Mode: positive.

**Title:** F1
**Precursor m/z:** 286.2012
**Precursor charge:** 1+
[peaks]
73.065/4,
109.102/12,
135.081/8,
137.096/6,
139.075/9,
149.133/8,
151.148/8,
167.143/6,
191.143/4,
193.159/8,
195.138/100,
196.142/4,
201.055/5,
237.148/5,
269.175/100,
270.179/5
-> C15H28NO4+; most likely C15H24O4 as [M+NH4]+. No structure assigned. Confidence 0.99. Observed at 135 s.
Peak formulas, by exact mass: 195.138 = C12H19O2+ | 193.159 = C13H21O+ | 191.143 = C13H19O+ | 167.143 = C11H19O+ | 151.148 = C11H19+ | 149.133 = C11H17+ | 139.075 = C8H11O2+ | 137.096 = C9H13O+ | 135.081 = C9H11O+ | 109.102 = C8H13+ | 73.065 = C4H9O+

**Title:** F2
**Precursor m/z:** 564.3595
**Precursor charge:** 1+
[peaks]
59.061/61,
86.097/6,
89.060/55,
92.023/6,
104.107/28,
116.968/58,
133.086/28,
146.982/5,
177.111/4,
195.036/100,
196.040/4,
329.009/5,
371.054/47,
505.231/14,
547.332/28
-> Fragments with one fitting formula: 133.086 C6H13O3+, 104.107 C5H14NO+, 89.060 C4H9O2+, 86.097 C5H12N+. Possible markers: 133.086 (polyethylene glycol unit), 104.107 (choline), 89.060 (polyethylene glycol unit). No formula scored well. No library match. Observed at 148 s.

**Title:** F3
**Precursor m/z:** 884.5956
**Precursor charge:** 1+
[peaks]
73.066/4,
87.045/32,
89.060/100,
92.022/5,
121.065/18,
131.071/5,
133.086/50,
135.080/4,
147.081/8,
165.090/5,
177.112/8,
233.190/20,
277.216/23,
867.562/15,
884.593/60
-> Tentatively CC(C)(C)CC(C)(C)c1ccc(OCCOCCOCCOCCOCCOCCOCCOCCOCCOCCOCCOCCOCCOCCOCCO)cc1 (C44H82O16, [M+NH4]+). Confidence 0.55. Observed at 157 s.
Peak formulas, by exact mass: 884.593 = C44H86NO16+ precursor | 277.216 = C18H29O2+ | 233.190 = C16H25O+ | 177.112 = C8H17O4+ | 147.081 = C10H11O+ | 135.080 = C9H11O+ | 133.086 = C6H13O3+ | 131.071 = C6H11O3+ | 121.065 = C8H9O+ | 89.060 = C4H9O2+ | 87.045 = C4H7O2+ | 73.066 = C4H9O+
Possible structures for C44H82O16 [M+NH4]+ (probability): CC(C)(C)CC(C)(C)c1ccc(OCCOCCOCCOCCOCCOCCOCCOCCOCCOCCOCCOCCOCCOCCOCCO)cc1 55% | other 45%

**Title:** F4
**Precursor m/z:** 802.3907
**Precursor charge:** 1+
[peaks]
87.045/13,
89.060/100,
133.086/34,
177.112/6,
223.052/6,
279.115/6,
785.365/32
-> Neutral losses: NH3 to 785.365. Fragments with one fitting formula: 133.086 C6H13O3+, 89.060 C4H9O2+, 87.045 C4H7O2+. Possible markers: 133.086 (polyethylene glycol unit), 89.060 (polyethylene glycol unit). No formula scored well. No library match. Observed at 160 s.

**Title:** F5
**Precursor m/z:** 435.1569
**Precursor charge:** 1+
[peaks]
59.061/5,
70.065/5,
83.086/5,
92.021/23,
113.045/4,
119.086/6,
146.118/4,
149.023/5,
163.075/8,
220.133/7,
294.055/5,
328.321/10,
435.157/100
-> Fragments with one fitting formula: 146.118 C7H16NO2+, 119.086 C9H11+, 83.086 C6H11+, 70.065 C4H8N+. Possible markers: 70.065 (proline immonium). No formula scored well. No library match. Observed at 162 s.

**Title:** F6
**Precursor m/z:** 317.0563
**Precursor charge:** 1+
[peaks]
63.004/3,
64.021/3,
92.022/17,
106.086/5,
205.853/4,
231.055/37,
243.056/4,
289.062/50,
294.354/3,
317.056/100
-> Neutral losses: CO to 289.062. Fragments with one fitting formula: 106.086 C4H12NO2+. No formula scored well. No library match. Observed at 167 s.

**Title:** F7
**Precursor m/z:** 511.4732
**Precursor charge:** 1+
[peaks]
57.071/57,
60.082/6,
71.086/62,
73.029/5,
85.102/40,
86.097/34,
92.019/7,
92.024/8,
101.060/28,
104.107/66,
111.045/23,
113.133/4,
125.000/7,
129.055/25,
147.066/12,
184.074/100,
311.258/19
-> Fragments with one fitting formula: 147.066 C6H11O4+, 129.055 C6H9O3+, 111.045 C6H7O2+, 104.107 C5H14NO+, 101.060 C5H9O2+, 86.097 C5H12N+, 85.102 C6H13+, 71.086 C5H11+. Possible markers: 104.107 (choline). No formula scored well. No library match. Observed at 171 s.

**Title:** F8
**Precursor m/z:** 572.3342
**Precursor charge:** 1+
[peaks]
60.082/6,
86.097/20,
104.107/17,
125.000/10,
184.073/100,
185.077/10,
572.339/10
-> Tentative composition C29H51NO8P+. Confidence 0.50. Observed at 183 s.
Peak formulas, by exact mass: 572.339 = C29H51NO8P+ precursor | 184.073 = C5H15NO4P+ | 125.000 = C2H6O4P+ | 104.107 = C5H14NO+ | 86.097 = C5H12N+ | 60.082 = C3H10N+

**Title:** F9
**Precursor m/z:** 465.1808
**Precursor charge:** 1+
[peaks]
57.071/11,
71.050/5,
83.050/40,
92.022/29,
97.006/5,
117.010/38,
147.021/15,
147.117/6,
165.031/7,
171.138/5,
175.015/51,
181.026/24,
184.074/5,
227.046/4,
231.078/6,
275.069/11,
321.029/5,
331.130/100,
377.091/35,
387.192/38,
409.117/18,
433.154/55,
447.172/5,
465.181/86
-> Fragments with one fitting formula: 171.138 C10H19O2+, 83.050 C5H7O+, 71.050 C4H7O+. No formula scored well. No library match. Observed at 187 s.

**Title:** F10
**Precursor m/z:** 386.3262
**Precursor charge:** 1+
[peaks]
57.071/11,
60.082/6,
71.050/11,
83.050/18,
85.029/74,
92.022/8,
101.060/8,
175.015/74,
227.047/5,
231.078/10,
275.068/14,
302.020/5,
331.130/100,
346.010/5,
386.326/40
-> The ion is C22H44NO4+. A better scan would help confirm this. Much of the strong signal is not assigned to this ion. Observed at 188 s.

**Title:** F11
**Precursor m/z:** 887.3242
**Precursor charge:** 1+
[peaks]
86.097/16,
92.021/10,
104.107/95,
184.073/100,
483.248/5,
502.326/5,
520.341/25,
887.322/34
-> Fragments with one fitting formula: 104.107 C5H14NO+, 86.097 C5H12N+. Possible markers: 104.107 (choline). No formula scored well. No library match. Observed at 193 s.

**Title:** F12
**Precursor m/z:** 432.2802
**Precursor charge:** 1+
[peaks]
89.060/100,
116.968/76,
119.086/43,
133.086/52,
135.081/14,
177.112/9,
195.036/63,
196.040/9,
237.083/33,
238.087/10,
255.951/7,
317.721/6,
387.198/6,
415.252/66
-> [M+NH4]+ of C18H38O10; probably Nonaethylene glycol, OCCOCCOCCOCCOCCOCCOCCOCCOCCO or a near isomer. Observed at 193 s.

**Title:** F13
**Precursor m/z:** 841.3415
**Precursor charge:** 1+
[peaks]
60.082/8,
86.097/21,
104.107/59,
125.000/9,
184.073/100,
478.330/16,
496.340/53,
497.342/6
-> Fragments with one fitting formula: 104.107 C5H14NO+, 86.097 C5H12N+. Possible markers: 104.107 (choline). No formula scored well. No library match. Observed at 223 s.

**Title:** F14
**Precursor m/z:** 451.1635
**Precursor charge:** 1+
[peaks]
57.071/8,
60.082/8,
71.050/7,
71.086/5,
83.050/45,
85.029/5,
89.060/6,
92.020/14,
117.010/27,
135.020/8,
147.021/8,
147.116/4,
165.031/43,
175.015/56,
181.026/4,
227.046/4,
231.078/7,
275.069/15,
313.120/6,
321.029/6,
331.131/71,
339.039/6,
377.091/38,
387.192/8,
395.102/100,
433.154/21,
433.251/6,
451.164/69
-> Tentative composition C19H33O8P2+. Observed at 226 s.

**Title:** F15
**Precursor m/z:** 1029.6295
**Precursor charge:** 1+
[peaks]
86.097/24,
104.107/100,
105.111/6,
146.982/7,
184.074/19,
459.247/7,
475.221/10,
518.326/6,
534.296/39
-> Tentative composition C48H100KN2O14P2+. Another ion of the same compound would help confirm this. Confidence 0.64. Observed at 239 s.
Peak formulas, by exact mass: 104.107 = C5H14NO+ | 86.097 = C5H12N+

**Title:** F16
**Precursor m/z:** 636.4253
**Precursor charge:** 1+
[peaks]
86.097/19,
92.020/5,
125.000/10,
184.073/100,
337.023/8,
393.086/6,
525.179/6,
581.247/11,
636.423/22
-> C32H63NO9P+; most likely C32H62NO9P as [M+H]+. No structure assigned. Likely class: Glycerophospholipids. Confidence 0.81. Observed at 261 s.
Peak formulas, by exact mass: 636.423 = C32H63NO9P+ precursor | 184.073 = C5H15NO4P+ | 125.000 = C2H6O4P+ | 86.097 = C5H12N+

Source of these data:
Instrument: Q-Exactive MS
Study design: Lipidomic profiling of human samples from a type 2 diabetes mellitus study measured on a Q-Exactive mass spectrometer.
This injection: run type: pooled QC
Dataset: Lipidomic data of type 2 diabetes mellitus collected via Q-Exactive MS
Keywords: metabolomics
